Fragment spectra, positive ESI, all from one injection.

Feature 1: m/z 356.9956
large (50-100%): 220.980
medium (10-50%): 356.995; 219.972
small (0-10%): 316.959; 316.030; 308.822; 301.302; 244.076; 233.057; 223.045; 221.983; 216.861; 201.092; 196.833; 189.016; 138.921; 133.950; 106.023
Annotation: Likely inorganic or metal-containing ion.

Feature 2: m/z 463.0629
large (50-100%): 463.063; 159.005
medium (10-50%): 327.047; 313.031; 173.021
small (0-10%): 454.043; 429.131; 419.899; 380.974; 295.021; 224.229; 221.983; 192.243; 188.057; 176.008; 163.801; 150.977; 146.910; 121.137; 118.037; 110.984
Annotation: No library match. Candidate ion formulas, none certain: C22H16NaO10+, score 0.15.

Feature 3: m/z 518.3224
large (50-100%): 518.321 [C24H50NNaO7P+ precursor]; 459.247 [C21H41NaO7P+ (C3H9N lost)]; 104.108 [C5H14NO+]
medium (10-50%): 458.235; 146.982 [C2H5NaO4P+]
small (0-10%): 491.201; 478.825; 469.338; 446.821; 347.175; 338.157; 323.883; 312.261; 301.160; 292.876; 281.248; 278.009; 266.201; 249.913; 230.026; 212.127; 203.999; 184.073; 162.922; 131.173; 119.987; 103.881; 101.881
Annotation: Tentatively the lipid LPC 16:0 (C24H50NO7P, [M+Na]+).

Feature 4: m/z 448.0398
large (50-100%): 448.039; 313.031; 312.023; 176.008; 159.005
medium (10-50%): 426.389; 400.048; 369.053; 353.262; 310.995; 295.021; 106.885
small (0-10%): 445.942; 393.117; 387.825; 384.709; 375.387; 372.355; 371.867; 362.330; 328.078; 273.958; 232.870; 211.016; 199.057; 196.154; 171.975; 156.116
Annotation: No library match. Candidate ion formulas, none certain: C12H20NO13P2+, score 0.12.

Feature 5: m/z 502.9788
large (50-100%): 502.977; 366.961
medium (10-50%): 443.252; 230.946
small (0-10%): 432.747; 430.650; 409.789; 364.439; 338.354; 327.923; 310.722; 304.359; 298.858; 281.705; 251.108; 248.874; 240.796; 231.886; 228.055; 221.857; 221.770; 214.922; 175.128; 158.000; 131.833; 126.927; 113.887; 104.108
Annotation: Likely inorganic or metal-containing ion.

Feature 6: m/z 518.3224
large (50-100%): 518.321 [C24H50NNaO7P+ precursor]; 459.247 [C21H41NaO7P+ (C3H9N lost)]; 104.108 [C5H14NO+]
medium (10-50%): 184.073; 146.982 [C2H5NaO4P+]
small (0-10%): 484.443; 458.235; 411.653; 395.773; 376.388; 375.131; 335.949; 289.108; 251.086; 239.040; 237.913; 219.101; 188.777; 185.224; 180.138 [C11H18NO+]; 170.173; 131.018; 109.106; 107.008
Annotation: Tentatively the lipid LPC 16:0 (C24H50NO7P, [M+Na]+).

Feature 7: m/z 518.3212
large (50-100%): 518.320 [C24H50NNaO7P+ precursor]; 459.247 [C21H41NaO7P+ (C3H9N lost)]; 104.108 [C5H14NO+]
medium (10-50%): 458.235
small (0-10%): 507.820; 489.110; 475.819; 469.306; 457.470; 439.087; 395.436; 313.274 [C19H37O3+]; 312.079; 265.804; 251.997; 248.971; 246.289; 229.755; 218.278; 214.992; 212.769; 197.995; 151.964; 151.030; 146.982 [C2H5NaO4P+]; 132.039; 122.937; 112.044
Annotation: Probably LPC 16:0, C24H50NO7P, as [M+Na]+.

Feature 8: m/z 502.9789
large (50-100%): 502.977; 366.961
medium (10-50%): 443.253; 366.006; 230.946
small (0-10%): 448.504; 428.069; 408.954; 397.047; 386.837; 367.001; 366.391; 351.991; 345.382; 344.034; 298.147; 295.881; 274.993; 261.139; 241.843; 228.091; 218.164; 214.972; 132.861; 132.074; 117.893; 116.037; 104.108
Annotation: Likely inorganic or metal-containing ion.

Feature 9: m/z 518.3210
large (50-100%): 518.320 [C24H50NNaO7P+ precursor]
medium (10-50%): 459.247 [C21H41NaO7P+ (C3H9N lost)]; 104.108 [C5H14NO+]
small (0-10%): 514.263; 506.428; 500.480; 463.812; 423.030; 420.776; 413.659; 373.229; 373.175 [C16H31NaO6P+ (C8H19NO lost)]; 363.300; 344.680; 337.940; 319.834; 291.966; 285.249; 264.748; 219.170; 205.814; 204.088; 197.796; 197.793; 184.073; 148.987; 146.982 [C2H5NaO4P+]; 115.002
Annotation: Probably LPC 16:0, C24H50NO7P, as [M+Na]+.

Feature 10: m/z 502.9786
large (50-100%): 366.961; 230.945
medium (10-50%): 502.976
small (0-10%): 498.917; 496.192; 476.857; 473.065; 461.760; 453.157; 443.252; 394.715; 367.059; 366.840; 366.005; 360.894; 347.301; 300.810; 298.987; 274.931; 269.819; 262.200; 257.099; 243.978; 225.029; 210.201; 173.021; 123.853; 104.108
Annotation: Likely inorganic or metal-containing ion.

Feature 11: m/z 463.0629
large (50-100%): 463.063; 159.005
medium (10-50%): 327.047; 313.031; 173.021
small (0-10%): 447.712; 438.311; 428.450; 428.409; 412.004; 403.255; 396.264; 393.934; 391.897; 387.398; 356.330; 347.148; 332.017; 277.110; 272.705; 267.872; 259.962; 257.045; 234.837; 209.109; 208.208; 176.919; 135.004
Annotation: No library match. Candidate ion formulas, none certain: C17H20O13P+, score 0.22.

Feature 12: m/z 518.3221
large (50-100%): 518.321 [C24H50NNaO7P+ precursor]; 459.247 [C21H41NaO7P+ (C3H9N lost)]; 104.108 [C5H14NO+]
medium (10-50%): 146.982 [C2H5NaO4P+]
small (0-10%): 515.515; 515.502; 498.928; 491.217; 471.148; 458.235; 438.810; 408.789; 377.059; 367.125; 337.303; 291.023; 248.795; 229.158 [C16H21O+]; 228.818; 199.908; 198.806; 193.196; 157.038; 152.936; 148.807; 123.840; 115.077; 112.905
Annotation: Tentatively the lipid LPC 16:0 (C24H50NO7P, [M+Na]+).

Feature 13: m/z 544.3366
large (50-100%): 544.336 [C26H52NNaO7P+ precursor]
medium (10-50%): 485.263 [C23H43NaO7P+ (C3H9N lost)]; 146.982 [C2H5NaO4P+]; 104.108 [C5H14NO+]
small (0-10%): 521.038; 515.469; 514.202; 498.314; 495.908; 493.462; 482.965; 473.846; 452.010; 447.352; 439.796; 420.072; 407.188; 253.970; 234.878; 194.986; 184.073; 183.122; 156.836; 155.900; 155.829; 138.913; 107.099; 101.016
Annotation: Probably LPC 18:1, C26H52NO7P, as [M+Na]+.

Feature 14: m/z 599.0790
large (50-100%): 599.078 [C29H20NaO13+ precursor]
medium (10-50%): 463.063 [C22H16NaO10+ (C7H4O3 lost)]; 449.047 [C21H14NaO10+ (C8H6O3 lost)]; 327.047 [C15H12NaO7+]; 313.031 [C14H10NaO7+]; 295.021 [C14H8NaO6+]; 173.021 [C8H6NaO3+]; 159.005 [C7H4NaO3+]
small (0-10%): 580.985; 553.127; 539.742; 515.182; 483.433; 474.401; 466.253; 417.389; 377.828; 343.214; 332.212; 326.039; 312.023 [C14H9NaO7+•]; 309.036 [C15H10NaO6+]; 308.303; 243.024; 236.100; 191.032 [C8H8NaO4+]; 185.814; 175.889
Annotation: Best ion formula, uncertain: C29H20NaO13+.

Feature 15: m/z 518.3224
large (50-100%): 518.321 [C24H50NNaO7P+ precursor]; 459.247 [C21H41NaO7P+ (C3H9N lost)]; 104.108 [C5H14NO+]
medium (10-50%): 146.982 [C2H5NaO4P+]
small (0-10%): 490.507; 490.464; 460.250; 458.989; 458.234; 434.184; 431.911; 386.201; 374.176; 356.669; 347.778; 343.354; 310.781; 299.743; 262.253 [C18H32N+]; 256.208; 237.176; 231.799; 200.766; 181.107; 153.164; 152.120; 145.997; 104.016
Annotation: Tentatively the lipid LPC 16:0 (C24H50NO7P, [M+Na]+).

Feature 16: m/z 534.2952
large (50-100%): 534.295 [C24H50KNO7P+ precursor]; 104.108 [C5H14NO+]
medium (10-50%): 475.221 [C21H41KO7P+ (C3H9N lost)]; 474.209
small (0-10%): 514.597; 507.256; 398.209 [C22H33KNO3+ (C2H17O4P lost)]; 385.895; 382.748; 382.182; 368.059; 362.851; 283.789; 244.859; 209.755; 197.815; 191.212; 184.101; 172.886; 164.150; 145.988; 133.047; 126.078; 119.002; 109.022; 101.123
Annotation: Tentatively the lipid LPC 16:0 (C24H50NO7P, [M+K]+).

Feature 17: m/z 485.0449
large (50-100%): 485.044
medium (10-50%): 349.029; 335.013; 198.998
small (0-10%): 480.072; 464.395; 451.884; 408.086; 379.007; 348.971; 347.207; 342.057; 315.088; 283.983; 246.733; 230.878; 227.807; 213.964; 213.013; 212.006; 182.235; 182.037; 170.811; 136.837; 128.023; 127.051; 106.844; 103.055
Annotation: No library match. No confident formula. By mass alone: 127.051 C5H7N2O2+, 103.055 C8H7+.

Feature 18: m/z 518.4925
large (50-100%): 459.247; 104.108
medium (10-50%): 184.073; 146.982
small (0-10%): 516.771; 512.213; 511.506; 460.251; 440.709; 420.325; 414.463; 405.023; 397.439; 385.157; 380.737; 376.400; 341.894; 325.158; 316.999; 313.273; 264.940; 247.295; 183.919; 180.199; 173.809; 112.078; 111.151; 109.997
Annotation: Best ion formula, uncertain: C34H64NO2+. This spectrum alone may not be enough to confirm it.

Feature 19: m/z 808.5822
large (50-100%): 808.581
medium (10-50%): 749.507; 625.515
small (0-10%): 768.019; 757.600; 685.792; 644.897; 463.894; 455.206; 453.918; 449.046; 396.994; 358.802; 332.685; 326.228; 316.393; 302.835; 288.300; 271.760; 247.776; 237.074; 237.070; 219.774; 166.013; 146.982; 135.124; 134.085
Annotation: Tentatively the lipid PC 36:2 (C44H84NO8P, [M+Na]+).

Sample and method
Organism: Bathymodiolus puteoserpentis
Sample: method: AP-MALDI imaging, DHB matrix, positive mode
Data set: MetaboLights MTBLS805 - GNPS Spatial metabolomics of in situ, host-microbe interactions (On-tissue MALDI imaging MS/MS assay)
